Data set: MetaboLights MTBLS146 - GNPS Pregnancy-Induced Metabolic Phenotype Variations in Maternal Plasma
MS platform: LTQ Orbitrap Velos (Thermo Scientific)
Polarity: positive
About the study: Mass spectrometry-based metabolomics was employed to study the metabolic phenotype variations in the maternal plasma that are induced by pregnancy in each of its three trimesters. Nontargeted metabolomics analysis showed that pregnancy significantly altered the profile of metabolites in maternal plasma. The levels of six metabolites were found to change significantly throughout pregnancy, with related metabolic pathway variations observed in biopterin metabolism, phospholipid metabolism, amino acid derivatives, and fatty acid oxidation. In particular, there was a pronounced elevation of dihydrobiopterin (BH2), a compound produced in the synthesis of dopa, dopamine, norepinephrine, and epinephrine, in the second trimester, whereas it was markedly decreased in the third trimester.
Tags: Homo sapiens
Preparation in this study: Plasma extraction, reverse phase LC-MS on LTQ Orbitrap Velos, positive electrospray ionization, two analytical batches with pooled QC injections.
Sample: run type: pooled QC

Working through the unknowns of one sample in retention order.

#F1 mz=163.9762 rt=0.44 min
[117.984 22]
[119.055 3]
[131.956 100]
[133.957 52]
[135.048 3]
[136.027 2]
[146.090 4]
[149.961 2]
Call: Reads as inorganic or metal-containing ion. This scan alone may not settle the call. (p = 0.73)

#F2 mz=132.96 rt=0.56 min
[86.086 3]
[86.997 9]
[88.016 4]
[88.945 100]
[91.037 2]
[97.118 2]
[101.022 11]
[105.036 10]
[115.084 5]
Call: Reads as inorganic or metal-containing ion. This scan alone may not settle the call. (p = 0.78)

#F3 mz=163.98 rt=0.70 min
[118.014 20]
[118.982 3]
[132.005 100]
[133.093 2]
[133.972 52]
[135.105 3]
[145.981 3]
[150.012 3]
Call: Reads as inorganic or metal-containing ion. This scan alone may not settle the call. (p = 0.78)

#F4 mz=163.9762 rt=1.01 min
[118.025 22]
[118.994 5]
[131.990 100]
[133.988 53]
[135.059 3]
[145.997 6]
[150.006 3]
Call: Reads as inorganic or metal-containing ion. This scan alone may not settle the call. (p = 0.74)

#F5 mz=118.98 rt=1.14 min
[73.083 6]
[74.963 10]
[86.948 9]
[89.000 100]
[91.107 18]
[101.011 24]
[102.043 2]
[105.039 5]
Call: Reads as inorganic or metal-containing ion. This scan alone may not settle the call. (p = 0.78)

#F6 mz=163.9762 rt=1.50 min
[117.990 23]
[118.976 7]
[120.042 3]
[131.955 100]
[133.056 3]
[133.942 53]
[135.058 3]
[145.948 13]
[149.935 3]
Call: Reads as inorganic or metal-containing ion. This scan alone may not settle the call. (p = 0.68)

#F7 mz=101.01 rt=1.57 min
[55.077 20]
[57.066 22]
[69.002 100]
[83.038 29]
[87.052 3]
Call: Reads as inorganic or metal-containing ion. This scan alone may not settle the call. (p = 0.78)

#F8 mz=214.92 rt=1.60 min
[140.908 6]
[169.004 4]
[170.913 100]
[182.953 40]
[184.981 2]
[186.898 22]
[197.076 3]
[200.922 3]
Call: Reads as inorganic or metal-containing ion. (p = 0.80)

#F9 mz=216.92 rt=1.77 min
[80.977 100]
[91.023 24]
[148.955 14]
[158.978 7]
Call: Reads as inorganic or metal-containing ion. This scan alone may not settle the call. (p = 0.78)

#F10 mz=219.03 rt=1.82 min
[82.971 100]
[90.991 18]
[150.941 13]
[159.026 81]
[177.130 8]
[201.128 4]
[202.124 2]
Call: Reads as inorganic or metal-containing ion. This scan alone may not settle the call. (p = 0.78)

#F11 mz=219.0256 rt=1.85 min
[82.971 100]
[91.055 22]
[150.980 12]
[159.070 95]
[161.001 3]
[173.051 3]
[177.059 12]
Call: Reads as inorganic or metal-containing ion. This scan alone may not settle the call. (p = 0.78)

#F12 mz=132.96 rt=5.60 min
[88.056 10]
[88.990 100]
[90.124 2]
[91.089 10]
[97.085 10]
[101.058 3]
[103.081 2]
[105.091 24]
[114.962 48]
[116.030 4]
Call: Reads as inorganic or metal-containing ion. This scan alone may not settle the call. (p = 0.78)

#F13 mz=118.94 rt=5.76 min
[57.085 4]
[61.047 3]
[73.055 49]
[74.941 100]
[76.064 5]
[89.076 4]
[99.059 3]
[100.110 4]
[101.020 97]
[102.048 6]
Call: Reads as inorganic or metal-containing ion. This scan alone may not settle the call. (p = 0.78)

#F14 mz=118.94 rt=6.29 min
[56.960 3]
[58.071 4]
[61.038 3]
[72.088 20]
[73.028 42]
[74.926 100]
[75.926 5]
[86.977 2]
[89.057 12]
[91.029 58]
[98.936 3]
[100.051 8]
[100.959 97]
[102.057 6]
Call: Reads as inorganic or metal-containing ion. This scan alone may not settle the call. (p = 0.78)

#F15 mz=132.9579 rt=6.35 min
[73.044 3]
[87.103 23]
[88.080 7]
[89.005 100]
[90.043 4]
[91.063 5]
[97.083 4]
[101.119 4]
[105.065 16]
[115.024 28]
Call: Reads as inorganic or metal-containing ion. This scan alone may not settle the call. (p = 0.71)

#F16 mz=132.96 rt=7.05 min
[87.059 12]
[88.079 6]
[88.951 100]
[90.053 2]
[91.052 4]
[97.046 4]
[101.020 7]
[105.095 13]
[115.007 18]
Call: Reads as inorganic or metal-containing ion. This scan alone may not settle the call. (p = 0.78)

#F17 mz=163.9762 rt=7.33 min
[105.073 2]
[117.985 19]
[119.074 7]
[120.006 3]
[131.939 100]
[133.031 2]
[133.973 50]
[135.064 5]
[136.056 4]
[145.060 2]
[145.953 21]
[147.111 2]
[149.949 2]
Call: Reads as inorganic or metal-containing ion. This scan alone may not settle the call. (p = 0.78)

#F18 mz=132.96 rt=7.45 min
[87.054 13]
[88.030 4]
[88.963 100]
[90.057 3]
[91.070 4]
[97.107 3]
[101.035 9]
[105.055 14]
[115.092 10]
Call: Reads as inorganic or metal-containing ion. This scan alone may not settle the call. (p = 0.78)

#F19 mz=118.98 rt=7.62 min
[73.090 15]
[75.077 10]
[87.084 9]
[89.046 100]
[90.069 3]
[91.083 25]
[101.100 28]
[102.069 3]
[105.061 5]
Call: Reads as inorganic or metal-containing ion. This scan alone may not settle the call. (p = 0.78)

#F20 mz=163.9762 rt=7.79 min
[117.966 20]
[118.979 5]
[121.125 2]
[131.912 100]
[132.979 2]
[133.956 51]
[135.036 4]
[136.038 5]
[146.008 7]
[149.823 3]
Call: Reads as inorganic or metal-containing ion. This scan alone may not settle the call. (p = 0.76)

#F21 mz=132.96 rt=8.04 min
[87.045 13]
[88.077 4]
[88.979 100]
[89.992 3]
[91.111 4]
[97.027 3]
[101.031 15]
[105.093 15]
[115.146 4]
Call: Reads as inorganic or metal-containing ion. This scan alone may not settle the call. (p = 0.78)

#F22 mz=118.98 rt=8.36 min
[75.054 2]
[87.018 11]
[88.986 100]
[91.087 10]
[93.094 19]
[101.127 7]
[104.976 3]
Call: Reads as inorganic or metal-containing ion. This scan alone may not settle the call. (p = 0.78)

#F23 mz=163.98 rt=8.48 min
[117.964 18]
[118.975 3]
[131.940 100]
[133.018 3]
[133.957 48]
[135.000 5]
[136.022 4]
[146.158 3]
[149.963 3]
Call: Reads as inorganic or metal-containing ion. This scan alone may not settle the call. (p = 0.78)

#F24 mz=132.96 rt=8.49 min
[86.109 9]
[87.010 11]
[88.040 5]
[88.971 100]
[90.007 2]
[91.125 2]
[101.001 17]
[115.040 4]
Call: Reads as inorganic or metal-containing ion. This scan alone may not settle the call. (p = 0.78)

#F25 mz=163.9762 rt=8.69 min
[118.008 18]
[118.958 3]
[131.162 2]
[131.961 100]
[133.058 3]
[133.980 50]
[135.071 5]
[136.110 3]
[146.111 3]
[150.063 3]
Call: Reads as inorganic or metal-containing ion. This scan alone may not settle the call. (p = 0.67)

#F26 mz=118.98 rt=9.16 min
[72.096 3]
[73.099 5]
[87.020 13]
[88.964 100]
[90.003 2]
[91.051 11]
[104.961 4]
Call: Reads as inorganic or metal-containing ion. This scan alone may not settle the call. (p = 0.78)

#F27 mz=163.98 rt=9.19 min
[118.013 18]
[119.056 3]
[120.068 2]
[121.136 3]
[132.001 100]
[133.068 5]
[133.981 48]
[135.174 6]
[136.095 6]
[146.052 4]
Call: Reads as inorganic or metal-containing ion. This scan alone may not settle the call. (p = 0.78)

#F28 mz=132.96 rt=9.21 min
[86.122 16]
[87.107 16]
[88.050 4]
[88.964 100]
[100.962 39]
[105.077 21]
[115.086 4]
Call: Reads as inorganic or metal-containing ion. This scan alone may not settle the call. (p = 0.78)

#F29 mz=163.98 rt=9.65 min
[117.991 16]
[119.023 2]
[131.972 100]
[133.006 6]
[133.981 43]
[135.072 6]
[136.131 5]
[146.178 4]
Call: Reads as inorganic or metal-containing ion. This scan alone may not settle the call. (p = 0.78)
